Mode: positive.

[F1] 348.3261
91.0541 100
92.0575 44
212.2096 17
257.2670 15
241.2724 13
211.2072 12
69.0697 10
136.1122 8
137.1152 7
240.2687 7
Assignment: The ion is C23H42NO+. A better scan would help confirm this. Confidence 0.97. Eluted at 8.9 min.
Structure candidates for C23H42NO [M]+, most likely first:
- CCCCCCCCCCCCCC(O)[N+](C)(C)Cc1ccccc1 (in silico): 0.04
- benzyl-(1-hydroxytetradecan-2-yl)-dimethylazanium, CCCCCCCCCCCCC(CO)[N+](C)(C)Cc1ccccc1: 0.03
- CCCCCCCCCCC(O)CCC[N+](C)(C)Cc1ccccc1 (in silico): 0.03
- CCCCCCCCCCCCC(O)C[N+](C)(C)Cc1ccccc1 (in silico): 0.03
- none of these: 0.87

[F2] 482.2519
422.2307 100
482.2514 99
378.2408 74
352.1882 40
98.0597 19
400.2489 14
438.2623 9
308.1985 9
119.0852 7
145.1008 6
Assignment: [M+Na]+ of C26H37NO6; best candidate, uncertain: Spliceostatin E, CC(=O)OC(C)C=CC(=O)NC1CC(C)C(CC=C(C)C=CC2CC(C)=CC(=O)O2)OC1C. Confidence 0.66. Eluted at 9.1 min.
Structure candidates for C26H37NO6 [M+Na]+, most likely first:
- Spliceostatin E, CC(=O)OC(C)C=CC(=O)NC1CC(C)C(CC=C(C)C=CC2CC(C)=CC(=O)O2)OC1C: 0.66
- none of these: 0.34

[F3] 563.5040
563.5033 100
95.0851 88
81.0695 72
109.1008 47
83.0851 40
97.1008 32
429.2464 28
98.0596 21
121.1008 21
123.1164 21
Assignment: Tentative composition C36H67O4+. Eluted at 9.2 min.

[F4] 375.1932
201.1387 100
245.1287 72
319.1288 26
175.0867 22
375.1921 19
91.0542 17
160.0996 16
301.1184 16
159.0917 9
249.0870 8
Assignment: Tentative composition C20H27N2O5+. Confidence 0.51. Eluted at 9.2 min.

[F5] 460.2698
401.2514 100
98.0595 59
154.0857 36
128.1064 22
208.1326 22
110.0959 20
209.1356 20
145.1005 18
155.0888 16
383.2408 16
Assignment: Ion C26H38NO6+, likely [M+H]+ of C26H37NO6; structure open. Confidence 0.82. Eluted at 9.1 min.
Structure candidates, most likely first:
- Spliceostatin E, CC(=O)OC(C)C=CC(=O)NC1CC(C)C(CC=C(C)C=CC2CC(C)=CC(=O)O2)OC1C as [M+H]+: 0.05
- CC(=O)OC(C)C=CC(=O)NC1CC(C)C(CC=C(C)C=CC2OCCC3(CO3)C2O)OC1C as [M+H-H2O]+: 0.05
- none of these: 0.90

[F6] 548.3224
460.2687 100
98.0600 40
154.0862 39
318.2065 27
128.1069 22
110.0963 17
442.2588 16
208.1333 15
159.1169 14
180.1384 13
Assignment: Ion C30H46NO8+, likely [M+H]+ of C30H45NO8; structure open. Confidence 0.76. Eluted at 9.3 min.
Structure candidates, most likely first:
- Spliceostatin I, CCOCC1(O)CC(C=CC(C)=CCC2OC(C)C(NC(=O)C=CC(C)OC(C)=O)CC2C)OC(CC(=O)O)C1 as [M+H-H2O]+: 0.07
- CC(C=CC1CC2(CO2)CC(CC(=O)O)O1)=CCC1OC(C)C(NC(=O)C=CC(C)OC(=O)C(C)C)CC1C as [M+H]+ (in silico): 0.04
- none of these: 0.89

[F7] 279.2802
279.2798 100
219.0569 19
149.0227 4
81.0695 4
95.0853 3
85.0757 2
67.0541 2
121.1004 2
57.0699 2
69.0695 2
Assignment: Tentative composition C18H35N2+. This ion alone may not settle the call. Eluted at 9.3 min.

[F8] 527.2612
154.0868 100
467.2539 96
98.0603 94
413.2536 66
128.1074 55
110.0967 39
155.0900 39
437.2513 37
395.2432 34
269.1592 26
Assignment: Tentative composition C27H41ClNO7+. What was isolated is the M+1 isotope of that ion. Confidence 0.70. Eluted at 9.3 min.

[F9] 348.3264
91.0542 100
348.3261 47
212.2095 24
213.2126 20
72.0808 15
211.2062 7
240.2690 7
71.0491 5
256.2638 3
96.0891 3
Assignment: Ion C23H42NO+, likely [M]+ of C23H42NO; structure open. Confidence 0.86. Eluted at 9.2 min.

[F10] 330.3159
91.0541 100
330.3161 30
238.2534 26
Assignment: Tentatively benzyl-dimethyl-tetradec-1-enylazanium, CCCCCCCCCCCCC=C[N+](C)(C)Cc1ccccc1 or a related isomer (C23H40N, [M]+). Confidence 0.62. Eluted at 9.5 min.
Structure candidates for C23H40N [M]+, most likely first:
- benzyl-dimethyl-tetradec-1-enylazanium, CCCCCCCCCCCCC=C[N+](C)(C)Cc1ccccc1: 0.62
- benzyl-dimethyl-tetradec-1-en-3-ylazanium, C=CC(CCCCCCCCCCC)[N+](C)(C)Cc1ccccc1: 0.04
- none of these: 0.34

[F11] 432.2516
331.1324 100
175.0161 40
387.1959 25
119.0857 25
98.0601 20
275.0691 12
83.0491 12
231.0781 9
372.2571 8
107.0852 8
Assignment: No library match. No formula scored well. By mass alone: 119.0857 C9H11+, 98.0601 C5H8NO+, 83.0491 C5H7O+. Eluted at 9.2 min.

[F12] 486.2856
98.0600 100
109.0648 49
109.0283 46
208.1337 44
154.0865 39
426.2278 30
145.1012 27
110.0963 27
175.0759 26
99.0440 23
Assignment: Tentatively CC(=O)OC(C)C=CC(=O)NC1CC(C)C(CC=C(C)C=CC2OC3(CC3)CC3(CO3)C2O)OC1C or a related isomer (C28H41NO7, [M+H-H2O]+). Confidence 0.51. Eluted at 9.3 min.

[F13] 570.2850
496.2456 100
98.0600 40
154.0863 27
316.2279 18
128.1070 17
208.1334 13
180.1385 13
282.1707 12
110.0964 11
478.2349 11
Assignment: Tentative composition C27H44N3O8S+. The call may need more than this one scan. Confidence 0.69. Eluted at 9.0 min.

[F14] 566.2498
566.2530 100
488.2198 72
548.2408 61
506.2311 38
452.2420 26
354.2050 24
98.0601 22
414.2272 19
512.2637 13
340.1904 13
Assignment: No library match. Candidate ion formulas, none certain: C30H36N3O8+ (88% of fragment height). By mass alone: 98.0601 C5H8NO+. Eluted at 9.0 min.

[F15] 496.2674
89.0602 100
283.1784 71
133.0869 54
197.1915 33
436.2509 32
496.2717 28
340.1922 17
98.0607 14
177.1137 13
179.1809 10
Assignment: Ion C27H39NNaO6+, likely [M+Na]+ of C27H39NO6; structure open. A better scan would help confirm this. Confidence 0.92. Eluted at 9.4 min.
Structure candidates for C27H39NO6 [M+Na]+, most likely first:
- CC(=O)OC(C)C=CC(=O)NC1CC(C)C(CC=C(C)C=CC2CC3(C=C(C)O2)CO3)OC1C (in silico): 0.17
- CC(=O)OC(C)C=CC(=O)NC1CC(C)C(=CC=C(C)C=CC2CC3(CCO2)OC3C)OC1C: 0.04
- none of these: 0.79

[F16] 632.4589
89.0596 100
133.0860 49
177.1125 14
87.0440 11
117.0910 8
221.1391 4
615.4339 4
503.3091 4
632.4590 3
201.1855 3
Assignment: [M+NH4]+ of C30H62O12; best candidate, uncertain: CCCCCCCCOCCOCCOCCOCCOCCOCCOCCOCCOCCOCCOCCO. Confidence 0.61. Eluted at 9.4 min.
Structure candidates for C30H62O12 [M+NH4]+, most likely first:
- CCCCCCCCOCCOCCOCCOCCOCCOCCOCCOCCOCCOCCOCCO: 0.61
- none of these: 0.39

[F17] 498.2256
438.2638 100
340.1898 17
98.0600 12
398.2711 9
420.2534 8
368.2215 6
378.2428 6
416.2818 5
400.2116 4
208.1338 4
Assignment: The ion is C26H37KNO6+. This ion alone may not settle the call. Some main peaks are unassigned, so the spectrum may be mixed. Eluted at 9.1 min.

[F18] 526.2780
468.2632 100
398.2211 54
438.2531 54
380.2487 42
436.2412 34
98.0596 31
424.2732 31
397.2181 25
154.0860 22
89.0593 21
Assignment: Tentative composition C28H41NNaO7+. A better scan would help confirm this. Confidence 0.82. Eluted at 9.3 min.
Structure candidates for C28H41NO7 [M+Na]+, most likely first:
- CC(=O)OC(C)C=CC(=O)NC1CC(C)C(CC=C(C)C=CC2CC3(CO3)CC(CC=O)O2)OC1C: 0.14
- Spliceostatin B, C=C1CC(C=CC(C)=CCC2OC(C)C(NC(=O)C=CC(C)OC(C)=O)CC2C)OC(CC(=O)O)C1: 0.14
- CC(=O)OC(C)C=CC(=O)NC1CC(C)C(CC=C(C)C=CC2OC3(CC3)CC3(CO3)C2O)OC1C: 0.13
- none of these: 0.59

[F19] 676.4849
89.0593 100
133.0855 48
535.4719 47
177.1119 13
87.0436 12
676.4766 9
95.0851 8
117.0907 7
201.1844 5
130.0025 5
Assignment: [M+NH4]+ of C32H66O13; best candidate, uncertain: CCCCCCCCOCCOCCOCCOCCOCCOCCOCCOCCOCCOCCOCCOCCO. Confidence 0.52. Eluted at 9.4 min.
Structure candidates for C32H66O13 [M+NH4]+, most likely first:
- CCCCCCCCOCCOCCOCCOCCOCCOCCOCCOCCOCCOCCOCCOCCO: 0.52
- none of these: 0.48

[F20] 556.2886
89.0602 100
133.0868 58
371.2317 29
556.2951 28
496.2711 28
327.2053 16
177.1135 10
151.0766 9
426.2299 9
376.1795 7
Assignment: Tentative composition C29H43NNaO8+. This ion alone may not settle the call. Confidence 0.59. Eluted at 9.6 min.

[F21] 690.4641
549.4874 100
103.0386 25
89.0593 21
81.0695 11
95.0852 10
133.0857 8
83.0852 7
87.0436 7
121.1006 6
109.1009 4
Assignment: The ion is C32H68NO14+. A better scan would help confirm this. Some main peaks are unassigned, so the spectrum may be mixed. Eluted at 9.4 min.

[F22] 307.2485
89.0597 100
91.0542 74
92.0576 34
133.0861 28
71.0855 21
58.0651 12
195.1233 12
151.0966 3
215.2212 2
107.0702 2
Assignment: [M+H]+ of C16H34O5; best candidate, uncertain: CCCCCCCCOCCOCCOCCOCCO. Confidence 0.69. Eluted at 9.3 min.
Structure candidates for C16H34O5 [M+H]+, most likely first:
- CCCCCCCCOCCOCCOCCOCCO: 0.69
- none of these: 0.31

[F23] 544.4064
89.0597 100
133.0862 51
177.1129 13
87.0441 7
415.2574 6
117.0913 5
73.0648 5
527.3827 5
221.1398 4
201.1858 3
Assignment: [M+NH4]+ of C26H54O10; best candidate, uncertain: CCCCCCCCOCCOCCOCCOCCOCCOCCOCCOCCOCCO. Confidence 0.66. Eluted at 9.4 min.
Structure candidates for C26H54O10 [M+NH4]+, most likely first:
- CCCCCCCCOCCOCCOCCOCCOCCOCCOCCOCCOCCO: 0.66
- CCCCC(CC)COCCOCCOCCOCCOCCOCCOCCOCCOCCO: 0.04
- none of these: 0.30

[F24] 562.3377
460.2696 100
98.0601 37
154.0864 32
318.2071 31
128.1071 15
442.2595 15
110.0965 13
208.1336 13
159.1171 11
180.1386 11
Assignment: Tentatively CCCC(=O)OC(C)C=CC(=O)NC1CC(C)C(CC=C(C)C=CC2CC3(CO3)CC(CC(=O)OC)O2)OC1C or a related isomer (C31H47NO8, [M+H]+). Confidence 0.51. Eluted at 9.6 min.

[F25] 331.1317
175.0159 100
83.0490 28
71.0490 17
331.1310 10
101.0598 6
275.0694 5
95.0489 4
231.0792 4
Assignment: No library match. No formula scored well. By mass alone: 101.0598 C5H9O2+, 83.0490 C5H7O+, 71.0490 C4H7O+. Eluted at 9.2 min.

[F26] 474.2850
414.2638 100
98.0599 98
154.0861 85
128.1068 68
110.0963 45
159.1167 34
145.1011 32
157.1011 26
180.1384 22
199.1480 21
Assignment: Tentatively CC(=O)OC(C)C=CC(=O)NC1CC(C)C(CC=C(C)C=CC2OC(C)CC3(CO3)C2O)OC1C or a related isomer (C27H41NO7, [M+H-H2O]+). Confidence 0.51. Eluted at 8.9 min.
Structure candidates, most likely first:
- CC(=O)OC(C)C=CC(=O)NC1CC(C)C(CC=C(C)C=CC2OC(C)CC3(CO3)C2O)OC1C as [M+H-H2O]+: 0.11
- CC(=O)OC(C)C=CC(=O)NC1CC(C)C(CC=C(C)C=CC2CC3(CO3)CC(C)(O)O2)OC1C as [M+H-H2O]+: 0.04
- CC(=O)OC(C)C=CC(=O)NC1CC(C)C(CC=C(C)C=CC2CC3(C=C(C)O2)CO3)OC1C as [M+H]+ (in silico): 0.03
- none of these: 0.82

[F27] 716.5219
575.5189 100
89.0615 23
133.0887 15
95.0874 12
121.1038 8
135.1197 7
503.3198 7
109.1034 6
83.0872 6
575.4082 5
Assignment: Ion C39H75NO8P+, likely [M+H]+ of C39H74NO8P; structure open. Confidence 0.76. Eluted at 9.4 min.

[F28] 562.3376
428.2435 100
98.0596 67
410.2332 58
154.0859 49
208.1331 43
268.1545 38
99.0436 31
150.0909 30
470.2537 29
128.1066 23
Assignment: Tentatively CCCC(=O)CC1CC2(CO2)C(O)C(C=CC(C)=CCC2OC(C)C(NC(=O)C=CC(C)OC(C)=O)CC2C)O1 or a related isomer (C31H47NO8, [M+H]+). Confidence 0.50. Eluted at 9.2 min.

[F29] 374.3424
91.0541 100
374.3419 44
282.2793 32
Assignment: Ion C25H44NO+, likely [M]+ of C25H44NO; structure open. Class: Benzene and substituted derivatives. Confidence 0.84. Eluted at 9.1 min.
Structure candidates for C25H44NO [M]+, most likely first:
- benzyl-hexadecanoyl-dimethylazanium, CCCCCCCCCCCCCCCC(=O)[N+](C)(C)Cc1ccccc1: 0.49
- CC(=O)CCCCCCCCCCCCCC[N+](C)(C)Cc1ccccc1 (in silico): 0.04
- none of these: 0.47

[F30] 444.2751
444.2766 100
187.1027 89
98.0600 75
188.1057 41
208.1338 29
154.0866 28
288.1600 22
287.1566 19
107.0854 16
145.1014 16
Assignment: The ion is C26H38NO5+. Confidence 0.99. Eluted at 9.3 min.

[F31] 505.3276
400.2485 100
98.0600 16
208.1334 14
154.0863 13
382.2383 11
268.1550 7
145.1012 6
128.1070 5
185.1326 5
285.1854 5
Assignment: Ion C28H45N2O6+, likely [M+NH4]+ of C28H41NO6; structure open. Confidence 0.81. Eluted at 9.1 min.
Structure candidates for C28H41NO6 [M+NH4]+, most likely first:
- CC(C=CC1CC(C)=CC(=O)O1)=CCC1OC(C)C(NC(=O)C=CC(C)OC(=O)C(C)C)CC1C (in silico): 0.12
- none of these: 0.88

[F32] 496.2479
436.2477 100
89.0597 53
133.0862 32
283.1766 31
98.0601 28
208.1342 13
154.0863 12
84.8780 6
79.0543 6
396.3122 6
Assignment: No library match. No formula scored well. By mass alone: 133.0862 C6H13O3+, 98.0601 C5H8NO+, 89.0597 C4H9O2+. Possible markers: 133.0862 (polyethylene glycol unit), 89.0597 (polyethylene glycol unit). Eluted at 9.0 min.

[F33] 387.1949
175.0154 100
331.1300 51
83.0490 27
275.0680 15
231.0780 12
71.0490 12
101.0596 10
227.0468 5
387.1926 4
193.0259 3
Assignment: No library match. No formula scored well. By mass alone: 101.0596 C5H9O2+, 83.0490 C5H7O+, 71.0490 C4H7O+. Eluted at 9.2 min.

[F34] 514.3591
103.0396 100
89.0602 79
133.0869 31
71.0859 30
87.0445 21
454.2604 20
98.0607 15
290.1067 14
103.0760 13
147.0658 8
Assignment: [M+NH4]+ of C24H48O10; best candidate, uncertain: CCCCCCCCOCCOCCOCCOCCOCCOCCOCCOCC(=O)O. Class: Carboxylic acids and derivatives. Confidence 0.51. Eluted at 9.4 min.
Structure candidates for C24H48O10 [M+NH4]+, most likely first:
- CCCCCCCCOCCOCCOCCOCCOCCOCCOCCOCC(=O)O: 0.51
- none of these: 0.49

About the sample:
Organism: Burkholderia
Instrument: Orbitrap ID-X
Sample: method: Orbitrap ID-X LC-MS/MS; medium: M9; extract: butanol
Title: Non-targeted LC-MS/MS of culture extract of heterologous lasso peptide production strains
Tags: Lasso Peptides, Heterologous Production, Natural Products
